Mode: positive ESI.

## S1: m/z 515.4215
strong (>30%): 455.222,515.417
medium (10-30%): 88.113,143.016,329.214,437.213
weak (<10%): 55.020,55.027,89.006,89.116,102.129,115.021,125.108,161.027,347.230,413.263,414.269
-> Low-mass fragments fit 125.108 C7H13N2+, 102.129 C6H16N+, 88.113 C5H14N+. Eluted at 16.4 min.

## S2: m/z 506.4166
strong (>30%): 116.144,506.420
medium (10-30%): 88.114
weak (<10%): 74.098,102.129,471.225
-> Low-mass fragments fit 116.144 C7H18N+, 102.129 C6H16N+. Formula candidates: C31H56NO4+ (60% of fragment height). Eluted at 16.9 min.

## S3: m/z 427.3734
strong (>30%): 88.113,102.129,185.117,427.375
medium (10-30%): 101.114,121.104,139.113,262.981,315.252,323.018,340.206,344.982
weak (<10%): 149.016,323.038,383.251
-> Low-mass fragments fit 139.113 C9H15O+, 102.129 C6H16N+, 88.113 C5H14N+. Eluted at 17.1 min.

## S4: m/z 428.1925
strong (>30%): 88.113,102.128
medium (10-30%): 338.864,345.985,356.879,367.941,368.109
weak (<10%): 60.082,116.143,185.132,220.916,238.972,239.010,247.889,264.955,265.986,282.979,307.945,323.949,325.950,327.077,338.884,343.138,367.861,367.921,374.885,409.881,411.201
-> Low-mass fragments fit 102.128 C6H16N+, 88.113 C5H14N+, 60.082 C3H10N+. Formula candidates: C20H30NO9+ (40% of fragment height). Eluted at 17.5 min.

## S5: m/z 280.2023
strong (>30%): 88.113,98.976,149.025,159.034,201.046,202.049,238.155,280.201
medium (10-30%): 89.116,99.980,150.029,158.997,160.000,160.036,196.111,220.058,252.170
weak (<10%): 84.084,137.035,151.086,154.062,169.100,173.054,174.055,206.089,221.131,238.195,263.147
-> Mass differences fit C2H4 to 252.170, C3H6 to 238.155, C3H9N to 221.131. Low-mass fragments fit 88.113 C5H14N+. Eluted at 17.9 min.

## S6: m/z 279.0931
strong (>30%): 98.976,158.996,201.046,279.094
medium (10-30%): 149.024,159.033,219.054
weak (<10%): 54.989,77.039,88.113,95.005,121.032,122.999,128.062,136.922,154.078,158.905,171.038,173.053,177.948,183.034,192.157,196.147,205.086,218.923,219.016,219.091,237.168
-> Composition C18H16OP+; not identified further. Eluted at 17.9 min.

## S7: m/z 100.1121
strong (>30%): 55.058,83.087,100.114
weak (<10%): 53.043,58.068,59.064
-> Composition C6H14N+; not identified further. Eluted at 17.9 min.

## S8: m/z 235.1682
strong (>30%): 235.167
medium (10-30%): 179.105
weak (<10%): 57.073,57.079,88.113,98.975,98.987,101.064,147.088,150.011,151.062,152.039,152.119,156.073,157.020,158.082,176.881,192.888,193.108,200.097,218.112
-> Mass differences fit C4H8 to 179.105. Low-mass fragments fit 88.113 C5H14N+. Eluted at 17.9 min.

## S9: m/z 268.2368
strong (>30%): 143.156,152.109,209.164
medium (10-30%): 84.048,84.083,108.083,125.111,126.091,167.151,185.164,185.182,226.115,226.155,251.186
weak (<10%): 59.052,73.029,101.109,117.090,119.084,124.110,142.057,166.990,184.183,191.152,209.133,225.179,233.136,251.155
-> Mass differences fit C3H9N to 209.164. Low-mass fragments fit 143.156 C8H19N2+, 101.109 C5H13N2+. Eluted at 17.9 min.

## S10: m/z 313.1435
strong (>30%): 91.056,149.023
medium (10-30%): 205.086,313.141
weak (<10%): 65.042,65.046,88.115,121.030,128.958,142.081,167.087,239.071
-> [M+H]+ of C19H20O4; probably Benzyl butyl phthalate, CCCCOC(=O)c1ccccc1C(=O)OCc1ccccc1 or a near isomer. Likely class: Benzene and substituted derivatives. This scan alone may not settle the call. Eluted at 17.9 min.
Peaks:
m/z 149.023 C8H5O3+ (loss of C11H16O)
m/z 205.086 C12H13O3+ (loss of C7H8O)
m/z 313.141 C19H21O4+ precursor
Possible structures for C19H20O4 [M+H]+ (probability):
Benzyl butyl phthalate, CCCCOC(=O)c1ccccc1C(=O)OCc1ccccc1, p=0.80
none of these, p=0.20

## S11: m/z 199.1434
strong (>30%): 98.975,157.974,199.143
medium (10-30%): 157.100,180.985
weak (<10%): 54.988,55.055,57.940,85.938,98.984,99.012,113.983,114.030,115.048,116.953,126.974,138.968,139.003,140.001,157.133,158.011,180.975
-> Best ion formula, uncertain: C10H19N2O2+. This scan alone may not settle the call. Eluted at 18.0 min.

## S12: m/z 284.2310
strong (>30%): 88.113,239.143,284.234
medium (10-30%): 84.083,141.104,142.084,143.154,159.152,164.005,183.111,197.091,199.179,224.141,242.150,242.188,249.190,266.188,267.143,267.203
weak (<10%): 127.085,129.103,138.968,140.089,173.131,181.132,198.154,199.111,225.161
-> Low-mass fragments fit 143.154 C8H19N2+, 88.113 C5H14N+. Eluted at 18.0 min.

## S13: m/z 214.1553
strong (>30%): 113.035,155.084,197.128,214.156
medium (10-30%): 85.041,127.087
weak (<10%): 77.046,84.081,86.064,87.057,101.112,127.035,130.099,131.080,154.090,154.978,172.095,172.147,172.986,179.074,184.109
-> Ion C10H20N3O2+, likely [M+H]+ of C10H19N3O2; structure open. Eluted at 18.0 min.
Peaks:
m/z 113.035 C4H5N2O2+ (loss of C6H15N)
m/z 127.087 C6H11N2O+ (loss of C4H9NO)
m/z 197.128 C10H17N2O2+ (loss of NH3)
m/z 214.156 C10H20N3O2+ precursor

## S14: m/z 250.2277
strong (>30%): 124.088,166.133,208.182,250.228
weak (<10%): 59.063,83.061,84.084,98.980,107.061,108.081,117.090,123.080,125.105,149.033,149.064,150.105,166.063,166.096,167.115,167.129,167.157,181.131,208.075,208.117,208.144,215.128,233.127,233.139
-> Ion C15H28N3+, likely [M+H]+ of C15H27N3; structure open. Eluted at 18.0 min.
Peaks:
m/z 107.061 C6H7N2+ (loss of C9H21N)
m/z 124.088 C6H10N3+ (loss of C9H18)
m/z 166.133 C9H16N3+ (loss of C6H12)
m/z 208.182 C12H22N3+ (loss of C3H6)
m/z 250.228 C15H28N3+ precursor

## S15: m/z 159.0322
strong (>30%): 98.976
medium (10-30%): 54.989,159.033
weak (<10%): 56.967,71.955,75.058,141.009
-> Likely inorganic or metal-containing ion. This scan alone may not settle the call. Eluted at 18.1 min.

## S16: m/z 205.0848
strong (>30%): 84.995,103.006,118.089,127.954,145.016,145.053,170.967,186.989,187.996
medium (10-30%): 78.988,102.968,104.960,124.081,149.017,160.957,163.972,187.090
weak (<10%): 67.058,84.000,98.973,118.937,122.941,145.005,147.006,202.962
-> Probably not a sample metabolite as such: calcium adduct ion, CaC6H17N2O3+. This scan alone may not settle the call. Eluted at 18.2 min.

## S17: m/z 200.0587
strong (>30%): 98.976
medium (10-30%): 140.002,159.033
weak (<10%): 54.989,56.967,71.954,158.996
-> Probably not a sample metabolite as such: calcium adduct ion, CaC7H14NO3+. Eluted at 18.2 min.

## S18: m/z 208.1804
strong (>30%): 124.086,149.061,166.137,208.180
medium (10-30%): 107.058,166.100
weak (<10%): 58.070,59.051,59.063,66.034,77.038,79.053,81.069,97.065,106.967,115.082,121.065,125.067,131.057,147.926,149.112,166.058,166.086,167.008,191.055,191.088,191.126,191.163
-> Best ion formula, uncertain: C12H22N3+. This scan alone may not settle the call. Eluted at 18.3 min.

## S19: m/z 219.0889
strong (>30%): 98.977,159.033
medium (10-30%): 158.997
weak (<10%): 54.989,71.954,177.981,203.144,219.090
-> Likely metal adduct ion. Eluted at 18.3 min.

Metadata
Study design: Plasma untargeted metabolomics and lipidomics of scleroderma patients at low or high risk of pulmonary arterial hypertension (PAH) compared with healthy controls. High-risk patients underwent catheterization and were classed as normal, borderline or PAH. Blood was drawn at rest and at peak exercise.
Run type: pooled QC
Method: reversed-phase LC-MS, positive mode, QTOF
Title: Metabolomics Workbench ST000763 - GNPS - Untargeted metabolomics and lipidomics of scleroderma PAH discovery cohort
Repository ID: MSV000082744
